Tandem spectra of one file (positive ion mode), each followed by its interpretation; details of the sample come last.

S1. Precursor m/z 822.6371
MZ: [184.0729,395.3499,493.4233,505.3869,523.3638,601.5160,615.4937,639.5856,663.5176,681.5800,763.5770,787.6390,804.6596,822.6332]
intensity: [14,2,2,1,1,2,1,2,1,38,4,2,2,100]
A weak lead: PC O-40:5, C48H88NO7P, [M+H]+. Elutes at 7.5 min.
Annotated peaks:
  184.0729 C5H15NO4P+
  395.3499 C25H47O3+
  493.4233 C31H57O4+
  601.5160 C39H69O4+
  822.6332 C48H89NO7P+ precursor

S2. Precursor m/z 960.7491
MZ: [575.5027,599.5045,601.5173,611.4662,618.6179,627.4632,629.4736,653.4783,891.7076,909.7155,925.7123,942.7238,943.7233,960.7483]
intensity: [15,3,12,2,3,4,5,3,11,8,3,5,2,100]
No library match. No formula scored well. Mass differences fit NH3 to 943.7233, H2O + NH3 to 925.7123. Elutes at 7.9 min.

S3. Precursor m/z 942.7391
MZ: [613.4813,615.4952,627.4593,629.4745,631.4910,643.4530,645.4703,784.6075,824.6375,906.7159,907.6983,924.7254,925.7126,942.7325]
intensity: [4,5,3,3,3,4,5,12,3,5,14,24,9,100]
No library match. No formula scored well. Mass differences fit NH3 to 925.7126, 2 H2O to 906.7159. Elutes at 7.4 min.

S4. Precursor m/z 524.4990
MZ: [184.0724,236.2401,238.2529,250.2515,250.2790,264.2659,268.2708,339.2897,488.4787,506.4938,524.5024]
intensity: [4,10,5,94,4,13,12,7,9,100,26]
A weak lead: Cer 33:1;O2, C33H65NO3, [M+H]+. Elutes at 6.5 min.
Annotated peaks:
  238.2529 C16H32N+
  250.2515 C17H32N+
  339.2897 C21H39O3+ (loss of C12H27N)
  506.4938 C33H64NO2+ (loss of H2O)
  524.5024 C33H66NO3+ precursor

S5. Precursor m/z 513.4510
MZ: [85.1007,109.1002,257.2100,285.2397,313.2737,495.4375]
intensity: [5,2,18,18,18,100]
The ion is C31H61O5+. Another ion of the same compound would help confirm this. Elutes at 6.8 min.

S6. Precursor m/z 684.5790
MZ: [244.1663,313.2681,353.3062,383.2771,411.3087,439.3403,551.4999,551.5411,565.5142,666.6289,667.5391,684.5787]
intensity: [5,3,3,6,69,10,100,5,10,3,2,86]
Best ion formula, uncertain: C40H78NO7+. Elutes at 8.0 min.

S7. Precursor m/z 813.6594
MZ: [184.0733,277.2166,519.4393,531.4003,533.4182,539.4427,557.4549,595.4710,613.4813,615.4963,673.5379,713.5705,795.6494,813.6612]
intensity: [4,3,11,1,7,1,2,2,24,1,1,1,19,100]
Best ion formula, uncertain: C51H89O7+. Another ion of the same compound would help confirm this. Elutes at 8.3 min.
Annotated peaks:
  184.0733 C9H12O4+•
  277.2166 C18H29O2+
  519.4393 C33H59O4+
  533.4182 C33H57O5+
  539.4427 C36H59O3+
  557.4549 C36H61O4+
  595.4710 C39H63O4+
  613.4813 C39H65O5+
  615.4963 C39H67O5+ (loss of C12H22O2)
  673.5379 C42H73O6+ (loss of C9H16O)
  713.5705 C45H77O6+ (loss of C6H12O)
  795.6494 C51H87O6+ (loss of H2O)
  813.6612 C51H89O7+ precursor

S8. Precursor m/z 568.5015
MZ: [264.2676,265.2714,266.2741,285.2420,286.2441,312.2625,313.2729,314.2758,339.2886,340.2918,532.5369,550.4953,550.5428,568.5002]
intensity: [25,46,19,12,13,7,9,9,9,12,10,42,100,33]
The ion is C35H67O5+. The selected precursor is its M+1 isotope peak. Elutes at 7.4 min.

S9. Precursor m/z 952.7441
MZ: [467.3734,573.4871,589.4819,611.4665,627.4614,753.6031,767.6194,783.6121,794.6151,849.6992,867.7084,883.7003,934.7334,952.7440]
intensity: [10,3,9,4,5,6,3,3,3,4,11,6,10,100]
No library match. No formula scored well. Mass differences fit H2O to 934.7334. Elutes at 7.1 min.

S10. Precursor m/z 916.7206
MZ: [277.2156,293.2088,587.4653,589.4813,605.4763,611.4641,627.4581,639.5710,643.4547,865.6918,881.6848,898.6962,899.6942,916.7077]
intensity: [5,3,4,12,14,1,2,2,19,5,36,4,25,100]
Best ion formula, uncertain: C55H98NO9+. Elutes at 7.5 min.
Annotated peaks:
  277.2156 C18H29O2+
  587.4653 C37H63O5+
  589.4813 C37H65O5+
  605.4763 C37H65O6+
  639.5710 C43H75O3+
  643.4547 C39H63O7+
  881.6848 C55H93O8+ (loss of H2O + NH3)
  899.6942 C55H95O9+ (loss of NH3)

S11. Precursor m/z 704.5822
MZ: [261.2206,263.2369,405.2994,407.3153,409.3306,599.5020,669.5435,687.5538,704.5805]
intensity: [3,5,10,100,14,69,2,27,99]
Likely formula C43H74O6 ([M+NH4]+, ion C43H78NO6+). Likely class: Glycerolipids. Elutes at 8.3 min.
Annotated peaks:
  263.2369 C18H31O+
  405.2994 C25H41O4+
  407.3153 C25H43O4+
  409.3306 C25H45O4+
  599.5020 C39H67O4+ (loss of C4H11NO2)
  687.5538 C43H75O6+ (loss of NH3)
  704.5805 C43H78NO6+ precursor

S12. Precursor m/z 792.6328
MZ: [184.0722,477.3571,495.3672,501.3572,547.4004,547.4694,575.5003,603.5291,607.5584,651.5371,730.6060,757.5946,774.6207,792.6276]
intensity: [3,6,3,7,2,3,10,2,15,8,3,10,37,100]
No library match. No formula scored well. Mass differences fit H2O to 774.6207, H2O + NH3 to 757.5946. Elutes at 7.1 min.

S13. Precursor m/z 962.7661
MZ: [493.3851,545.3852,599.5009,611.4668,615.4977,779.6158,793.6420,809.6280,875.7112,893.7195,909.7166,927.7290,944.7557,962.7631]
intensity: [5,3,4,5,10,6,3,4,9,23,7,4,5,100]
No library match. No formula scored well. Mass differences fit H2O to 944.7557, H2O + NH3 to 927.7290. Elutes at 7.1 min.

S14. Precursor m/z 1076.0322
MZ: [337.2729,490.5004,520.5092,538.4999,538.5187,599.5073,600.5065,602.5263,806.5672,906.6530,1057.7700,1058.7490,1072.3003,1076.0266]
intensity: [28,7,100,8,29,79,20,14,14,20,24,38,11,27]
The ion is C68H135N2O6+. Another ion of the same compound would help confirm this. Elutes at 6.9 min.

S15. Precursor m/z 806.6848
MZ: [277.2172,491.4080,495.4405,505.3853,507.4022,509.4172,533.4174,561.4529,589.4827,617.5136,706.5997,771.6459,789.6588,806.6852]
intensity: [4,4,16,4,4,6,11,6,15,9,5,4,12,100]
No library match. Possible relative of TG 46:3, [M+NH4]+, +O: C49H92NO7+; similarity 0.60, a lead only. No formula scored well. Mass differences fit NH3 to 789.6588, H2O + NH3 to 771.6459. Elutes at 8.5 min.

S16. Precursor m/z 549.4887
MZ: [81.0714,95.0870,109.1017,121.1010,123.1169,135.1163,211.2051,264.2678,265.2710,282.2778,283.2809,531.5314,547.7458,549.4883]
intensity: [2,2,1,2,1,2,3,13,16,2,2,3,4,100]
Best ion formula, uncertain: C35H65O4+. Another ion of the same compound would help confirm this. Elutes at 7.4 min.

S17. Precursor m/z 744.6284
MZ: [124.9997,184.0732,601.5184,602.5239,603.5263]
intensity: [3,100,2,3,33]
Best ion formula, uncertain: C43H87NO6P+. Elutes at 6.6 min.
Annotated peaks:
  184.0732 C5H15NO4P+
Structure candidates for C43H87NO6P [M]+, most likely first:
  CCCCCCCCCCCCCCCCCC(=O)C(COP(=O)(O)OCC[N+](C)(C)C)C(=O)CCCCCCCCCCCCCCCCC, p=12%
  not listed, p=88%

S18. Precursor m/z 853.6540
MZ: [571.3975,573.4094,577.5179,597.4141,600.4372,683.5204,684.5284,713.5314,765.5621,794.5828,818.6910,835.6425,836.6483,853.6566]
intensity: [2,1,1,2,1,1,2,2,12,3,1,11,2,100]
The ion is C47H95KN2O6P+. Another ion of the same compound would help confirm this. Elutes at 8.2 min.

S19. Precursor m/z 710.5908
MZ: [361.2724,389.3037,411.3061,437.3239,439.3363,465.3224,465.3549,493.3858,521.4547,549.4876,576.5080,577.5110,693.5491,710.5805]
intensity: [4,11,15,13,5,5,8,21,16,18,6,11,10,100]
Best ion formula, uncertain: C42H80NO7+. This scan alone may not settle the call. Elutes at 7.5 min.
Annotated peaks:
  361.2724 C23H37O3+
  389.3037 C25H41O3+
  437.3239 C26H45O5+
  465.3549 C28H49O5+
  521.4547 C33H61O4+ (loss of C9H19NO3)
  549.4876 C35H65O4+ (loss of C7H15NO3)
  576.5080 C37H68O4+•

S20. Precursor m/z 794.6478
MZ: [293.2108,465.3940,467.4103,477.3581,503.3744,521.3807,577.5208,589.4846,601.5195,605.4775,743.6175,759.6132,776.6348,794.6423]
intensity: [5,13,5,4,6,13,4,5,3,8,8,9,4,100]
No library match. No formula scored well. Mass differences fit H2O + NH3 to 759.6132. Elutes at 7.7 min.

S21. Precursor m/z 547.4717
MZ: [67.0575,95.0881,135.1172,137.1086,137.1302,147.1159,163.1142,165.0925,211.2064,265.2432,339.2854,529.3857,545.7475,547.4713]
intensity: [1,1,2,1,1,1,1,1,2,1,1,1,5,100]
Best ion formula, uncertain: C35H63O4+. Elutes at 8.3 min.

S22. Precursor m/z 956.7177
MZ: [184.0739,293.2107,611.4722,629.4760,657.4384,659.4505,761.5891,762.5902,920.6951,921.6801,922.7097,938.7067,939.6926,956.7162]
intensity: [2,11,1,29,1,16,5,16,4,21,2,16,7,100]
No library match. No formula scored well. Mass differences fit NH3 to 939.6926, H2O to 938.7067, H2O + NH3 to 921.6801, 2 H2O to 920.6951. Elutes at 6.6 min.

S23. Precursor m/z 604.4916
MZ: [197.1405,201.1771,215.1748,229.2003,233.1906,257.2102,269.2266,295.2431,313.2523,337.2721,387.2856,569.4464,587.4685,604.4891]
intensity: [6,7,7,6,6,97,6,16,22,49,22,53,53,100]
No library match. Ranked ion formulas (unconfirmed): C37H66NO5+ (score 0.88, explains 69%). If right, neutral C37H62O5, [M+NH4]+. Under C37H66NO5+: assigned ions: 587.4685 C37H63O5+, 337.2721 C21H37O3+, 313.2523 C22H33O+, 295.2431 C22H31+, 269.2266 C20H29+, 257.2102 C15H29O3+, 233.1906 C16H25O+. Mass differences fit NH3 to 587.4685. Elutes at 6.6 min.

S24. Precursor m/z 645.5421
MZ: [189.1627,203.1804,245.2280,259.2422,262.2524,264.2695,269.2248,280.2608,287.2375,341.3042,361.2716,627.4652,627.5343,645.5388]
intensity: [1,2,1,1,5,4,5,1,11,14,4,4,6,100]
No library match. No formula scored well. Mass differences fit H2O to 627.5343. Elutes at 8.1 min.

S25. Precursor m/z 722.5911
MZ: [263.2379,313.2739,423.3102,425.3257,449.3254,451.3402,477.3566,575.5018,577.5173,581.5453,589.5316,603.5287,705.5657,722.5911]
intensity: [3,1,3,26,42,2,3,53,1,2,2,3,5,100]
Best ion formula, uncertain: C43H80NO7+. Elutes at 7.7 min.
Annotated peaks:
  263.2379 C18H31O+
  423.3102 C25H43O5+
  425.3257 C25H45O5+
  449.3254 C27H45O5+
  477.3566 C29H49O5+
  575.5018 C37H67O4+ (loss of C6H13NO3)
  705.5657 C43H77O7+ (loss of NH3)
  722.5911 C43H80NO7+ precursor

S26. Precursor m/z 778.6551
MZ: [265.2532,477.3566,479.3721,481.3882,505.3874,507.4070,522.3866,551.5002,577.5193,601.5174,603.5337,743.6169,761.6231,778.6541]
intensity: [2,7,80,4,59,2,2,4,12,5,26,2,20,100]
Best ion formula, uncertain: C47H88NO7+. Elutes at 8.4 min.
Annotated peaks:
  477.3566 C29H49O5+
  479.3721 C29H51O5+
  481.3882 C29H53O5+
  505.3874 C31H53O5+
  551.5002 C35H67O4+
  577.5193 C37H69O4+
  601.5174 C39H69O4+ (loss of C8H19NO3)
  603.5337 C39H71O4+ (loss of C8H17NO3)
  778.6541 C47H88NO7+ precursor

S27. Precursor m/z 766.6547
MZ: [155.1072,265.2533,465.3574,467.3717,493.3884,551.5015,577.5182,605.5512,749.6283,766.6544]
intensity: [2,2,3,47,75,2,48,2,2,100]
Best ion formula, uncertain: C46H88NO7+. Elutes at 8.5 min.
Annotated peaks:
  467.3717 C28H51O5+
  493.3884 C30H53O5+
  577.5182 C37H69O4+ (loss of C9H19NO3)
  766.6544 C46H88NO7+ precursor

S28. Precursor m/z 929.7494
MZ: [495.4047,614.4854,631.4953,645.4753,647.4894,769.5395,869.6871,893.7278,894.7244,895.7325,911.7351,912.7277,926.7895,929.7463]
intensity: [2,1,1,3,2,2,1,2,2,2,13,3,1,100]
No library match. No formula scored well. Mass differences fit NH3 to 912.7277, 2 H2O to 893.7278. Elutes at 8.1 min.

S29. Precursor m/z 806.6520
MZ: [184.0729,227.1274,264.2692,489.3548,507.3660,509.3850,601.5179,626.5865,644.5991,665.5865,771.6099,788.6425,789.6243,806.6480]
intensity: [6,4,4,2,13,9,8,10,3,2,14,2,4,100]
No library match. No formula scored well. Mass differences fit NH3 to 789.6243, H2O to 788.6425, C6H10O5 to 644.5991. Elutes at 7.4 min.

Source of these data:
Species named by the depositors: Homo sapiens/Rattus norvegicus
Study design: Plasma from obese breast cancer survivors in a clinical weight loss study (low carbohydrate or low fat diet) was profiled by LC-MS, alongside rat plasma and mammary fat pad tissue from a parallel weight loss model.
Method: QTOF positive mode
Title: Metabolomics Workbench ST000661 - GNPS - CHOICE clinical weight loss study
